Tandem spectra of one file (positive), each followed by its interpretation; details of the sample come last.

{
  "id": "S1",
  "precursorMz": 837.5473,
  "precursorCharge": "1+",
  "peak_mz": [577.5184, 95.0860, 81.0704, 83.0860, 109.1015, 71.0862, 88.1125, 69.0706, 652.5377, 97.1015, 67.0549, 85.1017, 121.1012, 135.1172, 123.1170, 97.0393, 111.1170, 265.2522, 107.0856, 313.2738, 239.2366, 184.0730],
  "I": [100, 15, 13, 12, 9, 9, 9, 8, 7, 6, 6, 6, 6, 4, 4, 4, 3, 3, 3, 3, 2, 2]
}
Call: Ion formula C43H82O13P+; adduct and structure open. It comes off at 12.8 min. Energy setting: 30.

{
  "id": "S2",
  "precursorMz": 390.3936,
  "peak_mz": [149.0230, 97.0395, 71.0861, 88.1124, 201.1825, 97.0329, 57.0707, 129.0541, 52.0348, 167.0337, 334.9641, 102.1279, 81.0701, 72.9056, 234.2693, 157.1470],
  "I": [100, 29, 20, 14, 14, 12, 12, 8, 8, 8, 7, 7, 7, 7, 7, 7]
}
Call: Small ions: 102.1279 C6H16N+, 97.0395 C4H5N2O+, 88.1124 C5H14N+, 81.0701 C6H9+, 71.0861 C5H11+. It comes off at 12.0 min. Energy setting: 30.

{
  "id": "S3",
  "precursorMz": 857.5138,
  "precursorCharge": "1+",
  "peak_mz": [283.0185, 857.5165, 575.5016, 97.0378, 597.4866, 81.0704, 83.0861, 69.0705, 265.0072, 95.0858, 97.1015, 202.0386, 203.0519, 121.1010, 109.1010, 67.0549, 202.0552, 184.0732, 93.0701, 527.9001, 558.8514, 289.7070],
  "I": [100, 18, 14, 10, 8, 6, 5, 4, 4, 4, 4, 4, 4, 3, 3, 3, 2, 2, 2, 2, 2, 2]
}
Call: Ion formula C43H79NaO13P+; adduct and structure open. It comes off at 12.4 min. Energy setting: 30.

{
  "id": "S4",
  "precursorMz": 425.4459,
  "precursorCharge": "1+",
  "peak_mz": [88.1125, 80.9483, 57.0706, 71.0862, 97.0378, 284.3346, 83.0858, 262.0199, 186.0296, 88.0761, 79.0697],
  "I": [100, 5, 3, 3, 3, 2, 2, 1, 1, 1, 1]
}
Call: Tentative composition C27H57N2O+. This scan alone may not settle the call. Estimated probability 0.83. It comes off at 12.1 min. Energy setting: 30.
Assigned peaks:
  m/z 88.1125 C5H14N+

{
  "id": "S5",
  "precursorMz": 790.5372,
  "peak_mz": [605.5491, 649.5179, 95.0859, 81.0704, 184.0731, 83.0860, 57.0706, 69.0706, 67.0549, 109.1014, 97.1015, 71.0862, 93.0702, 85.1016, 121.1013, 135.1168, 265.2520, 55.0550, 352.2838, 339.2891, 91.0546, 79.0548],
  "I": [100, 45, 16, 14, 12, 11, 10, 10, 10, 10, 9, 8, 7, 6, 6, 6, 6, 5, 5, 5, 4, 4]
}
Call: Tentative composition C45H77NO8P+. The call may need more than this one scan. The spectrum may be mixed. It comes off at 13.5 min. Energy setting: 30.

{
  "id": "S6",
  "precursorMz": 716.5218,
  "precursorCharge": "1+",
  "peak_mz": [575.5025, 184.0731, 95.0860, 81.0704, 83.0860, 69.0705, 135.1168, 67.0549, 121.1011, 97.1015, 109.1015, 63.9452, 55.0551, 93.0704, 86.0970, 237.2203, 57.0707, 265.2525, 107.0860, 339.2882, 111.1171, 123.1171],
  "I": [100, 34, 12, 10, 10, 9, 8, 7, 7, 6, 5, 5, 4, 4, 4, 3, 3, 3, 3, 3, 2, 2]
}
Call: Ion formula C39H75NO8P+; adduct and structure open. It comes off at 13.4 min. Energy setting: 30.

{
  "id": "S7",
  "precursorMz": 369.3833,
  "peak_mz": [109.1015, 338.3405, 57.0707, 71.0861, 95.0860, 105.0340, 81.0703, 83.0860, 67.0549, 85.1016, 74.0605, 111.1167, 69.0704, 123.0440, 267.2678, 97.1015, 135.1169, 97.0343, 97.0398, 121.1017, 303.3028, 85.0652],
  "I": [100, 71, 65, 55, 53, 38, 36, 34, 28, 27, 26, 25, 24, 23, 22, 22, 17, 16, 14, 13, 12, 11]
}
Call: Tentative composition C23H49N2O+. The call may need more than this one scan. Estimated probability 0.57. It comes off at 12.2 min. Energy setting: 30.
Ranked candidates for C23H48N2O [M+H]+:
  1-decyl-3-dodecylurea, CCCCCCCCCCCCNC(=O)NCCCCCCCCCC: 14%
  1-octyl-3-tetradecylurea, CCCCCCCCCCCCCCNC(=O)NCCCCCCCC: 5%
  other: 81%
Assigned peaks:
  m/z 135.1169 C10H15+
  m/z 121.1017 C9H13+
  m/z 111.1167 C8H15+
  m/z 109.1015 C8H13+
  m/z 97.1015 C7H13+
  m/z 95.0860 C7H11+
  m/z 85.1016 C6H13+
  m/z 85.0652 C5H9O+
  m/z 83.0860 C6H11+
  m/z 81.0703 C6H9+
  m/z 74.0605 C3H8NO+
  m/z 71.0861 C5H11+
  m/z 69.0704 C5H9+
  m/z 67.0549 C5H7+
  m/z 57.0707 C4H9+

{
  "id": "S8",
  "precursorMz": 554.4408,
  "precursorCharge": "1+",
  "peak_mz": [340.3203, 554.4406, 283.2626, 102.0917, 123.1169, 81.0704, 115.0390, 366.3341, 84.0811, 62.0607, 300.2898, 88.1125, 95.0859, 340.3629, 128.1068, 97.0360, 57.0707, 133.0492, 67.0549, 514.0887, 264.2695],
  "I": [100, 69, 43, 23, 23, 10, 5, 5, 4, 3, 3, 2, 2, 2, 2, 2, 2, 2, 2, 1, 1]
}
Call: Ion formula C32H60NO6+; adduct and structure open. It comes off at 12.9 min. Energy setting: 30.

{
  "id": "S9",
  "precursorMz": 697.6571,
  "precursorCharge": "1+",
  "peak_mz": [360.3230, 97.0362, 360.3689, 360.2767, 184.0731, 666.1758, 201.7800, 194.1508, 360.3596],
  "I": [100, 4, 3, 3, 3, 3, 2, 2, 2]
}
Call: Ion formula C44H86N2NaO2+; adduct and structure open. This ion alone may not settle the call. It comes off at 12.2 min. Energy setting: 30.

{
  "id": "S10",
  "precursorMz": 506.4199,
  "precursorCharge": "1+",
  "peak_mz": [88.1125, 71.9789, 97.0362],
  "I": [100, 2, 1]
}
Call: Tentative composition C31H56NO4+. Estimated probability 0.58. It comes off at 12.5 min. Energy setting: 30.
Assigned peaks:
  m/z 88.1125 C5H14N+

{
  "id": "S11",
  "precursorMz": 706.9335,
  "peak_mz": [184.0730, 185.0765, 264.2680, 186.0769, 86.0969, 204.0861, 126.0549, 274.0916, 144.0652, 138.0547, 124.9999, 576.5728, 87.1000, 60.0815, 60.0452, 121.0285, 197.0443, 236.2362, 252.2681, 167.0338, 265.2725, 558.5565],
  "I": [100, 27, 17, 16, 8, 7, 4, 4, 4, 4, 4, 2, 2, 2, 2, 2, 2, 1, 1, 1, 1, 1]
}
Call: Likely multiply charged ion. This ion alone may not settle the call. Estimated probability 0.90. The spectrum may be mixed. It comes off at 12.9 min. Energy setting: 30.

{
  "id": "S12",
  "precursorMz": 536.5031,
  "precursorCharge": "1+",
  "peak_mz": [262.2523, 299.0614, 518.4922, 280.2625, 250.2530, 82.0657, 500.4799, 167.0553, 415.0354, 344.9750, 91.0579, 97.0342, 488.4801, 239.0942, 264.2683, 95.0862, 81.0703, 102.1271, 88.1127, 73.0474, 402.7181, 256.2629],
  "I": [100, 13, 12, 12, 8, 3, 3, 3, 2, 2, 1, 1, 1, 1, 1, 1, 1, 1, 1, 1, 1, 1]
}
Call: Tentative composition C34H66NO3+. The call may need more than this one scan. It comes off at 13.3 min. Energy setting: 30.

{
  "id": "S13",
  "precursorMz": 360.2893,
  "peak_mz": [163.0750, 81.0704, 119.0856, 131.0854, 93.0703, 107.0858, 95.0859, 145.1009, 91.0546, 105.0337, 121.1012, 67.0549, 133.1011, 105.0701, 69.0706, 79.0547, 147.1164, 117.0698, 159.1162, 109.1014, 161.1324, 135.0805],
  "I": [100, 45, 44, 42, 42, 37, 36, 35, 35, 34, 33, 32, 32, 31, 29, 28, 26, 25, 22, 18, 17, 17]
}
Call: Tentative composition C23H38NO2+. Estimated probability 0.81. It comes off at 12.0 min. Energy setting: 30.
Assigned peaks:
  m/z 163.0750 C10H11O2+
  m/z 161.1324 C12H17+
  m/z 147.1164 C11H15+
  m/z 145.1009 C11H13+
  m/z 135.0805 C9H11O+
  m/z 133.1011 C10H13+
  m/z 131.0854 C10H11+
  m/z 121.1012 C9H13+
  m/z 119.0856 C9H11+
  m/z 117.0698 C9H9+
  m/z 109.1014 C8H13+
  m/z 107.0858 C8H11+
  m/z 105.0701 C8H9+
  m/z 105.0337 C7H5O+
  m/z 95.0859 C7H11+
  m/z 93.0703 C7H9+
  m/z 91.0546 C7H7+
  m/z 81.0704 C6H9+
  m/z 79.0547 C6H7+
  m/z 69.0706 C5H9+
  m/z 67.0549 C5H7+

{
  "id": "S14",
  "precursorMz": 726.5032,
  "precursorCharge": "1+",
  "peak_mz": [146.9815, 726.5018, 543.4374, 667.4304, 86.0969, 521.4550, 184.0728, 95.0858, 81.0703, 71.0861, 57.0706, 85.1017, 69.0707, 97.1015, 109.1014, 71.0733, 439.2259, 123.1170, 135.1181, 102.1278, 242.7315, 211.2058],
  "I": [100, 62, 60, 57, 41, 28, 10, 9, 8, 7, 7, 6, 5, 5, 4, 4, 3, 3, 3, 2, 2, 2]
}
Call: Small ions: 95.0858 C7H11+, 86.0969 C5H12N+, 85.1017 C6H13+, 81.0703 C6H9+, 71.0861 C5H11+. It comes off at 12.7 min. Energy setting: 30.

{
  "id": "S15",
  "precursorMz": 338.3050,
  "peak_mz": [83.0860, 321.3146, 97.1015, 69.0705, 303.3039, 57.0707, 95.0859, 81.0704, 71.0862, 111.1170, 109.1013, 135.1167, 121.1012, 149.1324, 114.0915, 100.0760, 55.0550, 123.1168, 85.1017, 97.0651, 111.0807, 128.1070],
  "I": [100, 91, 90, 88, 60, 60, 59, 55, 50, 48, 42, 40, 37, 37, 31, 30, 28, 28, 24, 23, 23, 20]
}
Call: Tentative composition C21H40NO2+. Estimated probability 0.87. The spectrum may be mixed. It comes off at 12.4 min. Energy setting: 30.
Assigned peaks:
  m/z 149.1324 C11H17+
  m/z 135.1167 C10H15+
  m/z 128.1070 C7H14NO+
  m/z 123.1168 C9H15+
  m/z 121.1012 C9H13+
  m/z 114.0915 C6H12NO+
  m/z 111.1170 C8H15+
  m/z 111.0807 C7H11O+
  m/z 109.1013 C8H13+
  m/z 100.0760 C5H10NO+
  m/z 97.1015 C7H13+
  m/z 97.0651 C6H9O+
  m/z 95.0859 C7H11+
  m/z 85.1017 C6H13+
  m/z 83.0860 C6H11+
  m/z 81.0704 C6H9+
  m/z 71.0862 C5H11+
  m/z 69.0705 C5H9+
  m/z 57.0707 C4H9+
  m/z 55.0550 C4H7+

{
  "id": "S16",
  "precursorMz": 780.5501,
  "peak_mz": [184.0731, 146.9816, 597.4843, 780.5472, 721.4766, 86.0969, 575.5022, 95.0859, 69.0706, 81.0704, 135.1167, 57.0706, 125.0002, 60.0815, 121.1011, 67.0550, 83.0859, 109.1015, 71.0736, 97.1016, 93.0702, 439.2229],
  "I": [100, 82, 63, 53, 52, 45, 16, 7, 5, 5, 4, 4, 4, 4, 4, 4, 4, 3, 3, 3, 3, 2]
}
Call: Small ions: 95.0859 C7H11+, 86.0969 C5H12N+. It comes off at 13.4 min. Energy setting: 30.

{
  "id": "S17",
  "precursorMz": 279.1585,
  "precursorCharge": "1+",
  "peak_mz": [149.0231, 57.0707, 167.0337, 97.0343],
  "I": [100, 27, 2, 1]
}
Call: C16H23O4+; most likely C16H22O4 as [M+H]+. No structure assigned. Likely class: Benzene and substituted derivatives. Estimated probability 1.00. It comes off at 13.3 min. Energy setting: 30.
Ranked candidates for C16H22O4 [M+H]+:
  Dibutyl phthalate, CCCCOC(=O)c1ccccc1C(=O)OCCCC: 30%
  Diisobutyl phthalate, CC(C)COC(=O)c1ccccc1C(=O)OCC(C)C: 11%
  other: 59%
Assigned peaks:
  m/z 149.0231 C8H5O3+
  m/z 57.0707 C4H9+

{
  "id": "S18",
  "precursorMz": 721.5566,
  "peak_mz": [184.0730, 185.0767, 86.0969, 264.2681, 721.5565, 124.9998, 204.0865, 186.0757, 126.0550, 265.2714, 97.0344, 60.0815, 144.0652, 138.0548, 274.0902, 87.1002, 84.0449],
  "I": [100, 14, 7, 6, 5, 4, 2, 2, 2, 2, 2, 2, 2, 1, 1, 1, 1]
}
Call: Probably PC 31:0, C39H78NO8P, as [M+H]+. What was isolated is the M+1 isotope of that ion. Estimated probability 0.89. It comes off at 13.4 min. Energy setting: 30.

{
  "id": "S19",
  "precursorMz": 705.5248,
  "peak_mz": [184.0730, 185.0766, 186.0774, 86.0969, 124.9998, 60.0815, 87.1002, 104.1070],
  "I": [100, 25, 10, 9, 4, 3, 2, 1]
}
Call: Lipid PC 30:1 (C38H74NO8P, [M+H]+); chains and positions are not fixed. What was isolated is the M+1 isotope of that ion. Estimated probability 0.92. The spectrum may be mixed. It comes off at 13.0 min. Energy setting: 30.

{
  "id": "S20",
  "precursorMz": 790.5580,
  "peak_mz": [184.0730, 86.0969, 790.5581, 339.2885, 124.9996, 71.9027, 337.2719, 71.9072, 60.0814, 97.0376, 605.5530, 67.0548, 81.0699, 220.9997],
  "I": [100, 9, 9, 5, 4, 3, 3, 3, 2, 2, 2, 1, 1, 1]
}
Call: Tentatively the lipid PC 34:2;O2 (C42H80NO10P, [M+H]+). Estimated probability 0.61. It comes off at 12.5 min. Energy setting: 30.
Assigned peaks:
  m/z 790.5581 C42H81NO10P+ (precursor)
  m/z 184.0730 C5H15NO4P+
  m/z 86.0969 C5H12N+

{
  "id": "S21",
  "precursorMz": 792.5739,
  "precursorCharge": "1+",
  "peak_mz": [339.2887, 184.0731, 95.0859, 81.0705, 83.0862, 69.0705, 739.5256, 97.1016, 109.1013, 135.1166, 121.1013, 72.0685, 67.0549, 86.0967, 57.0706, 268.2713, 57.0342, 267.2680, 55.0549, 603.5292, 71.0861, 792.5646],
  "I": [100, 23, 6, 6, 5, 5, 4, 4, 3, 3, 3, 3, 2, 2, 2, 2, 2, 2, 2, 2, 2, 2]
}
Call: Ion formula C42H83NO10P+; adduct and structure open. It comes off at 12.7 min. Energy setting: 30.

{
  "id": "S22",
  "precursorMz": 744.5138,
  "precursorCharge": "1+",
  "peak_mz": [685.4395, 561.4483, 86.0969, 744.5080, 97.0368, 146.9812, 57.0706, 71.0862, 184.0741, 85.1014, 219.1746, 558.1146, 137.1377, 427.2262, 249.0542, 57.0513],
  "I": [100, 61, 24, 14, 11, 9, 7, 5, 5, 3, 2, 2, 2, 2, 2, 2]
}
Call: Ion formula C38H76NNaO9P+; adduct and structure open. This ion alone may not settle the call. It comes off at 12.2 min. Energy setting: 30.

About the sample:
Sample origin: Mus musculus
Mass spectrometer: Thermo Q Exactive Plus Orbitrap
Sample: material: Neuro2A cells; strain: N2A Piezo1 knockout cell line; time: 48 hours after transfection; method: positive ionization, reversed phase lipidomics; chromatography: Reversed phase; Agilent InfinityLab Poroshell 120 EC-C18 (100 x 3mm,2.7um)
Title: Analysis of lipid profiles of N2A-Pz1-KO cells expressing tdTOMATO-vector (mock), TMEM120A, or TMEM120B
